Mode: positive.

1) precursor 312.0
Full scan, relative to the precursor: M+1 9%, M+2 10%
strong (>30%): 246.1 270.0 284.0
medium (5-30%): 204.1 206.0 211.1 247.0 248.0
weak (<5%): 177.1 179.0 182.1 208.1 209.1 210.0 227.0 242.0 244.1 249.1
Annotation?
Likely inorganic or metal-containing ion. This scan alone may not settle the call. Confidence 0.78. It comes off at 3 s. Collision energy 35.

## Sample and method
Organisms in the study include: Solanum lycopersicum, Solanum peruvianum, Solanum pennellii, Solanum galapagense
Mass spectrometer: LTQ-FT (Thermo Fisher Scientific)
This injection: cultivar: LA1777; tissue: fruit; organism: Solanum habrochaites
Data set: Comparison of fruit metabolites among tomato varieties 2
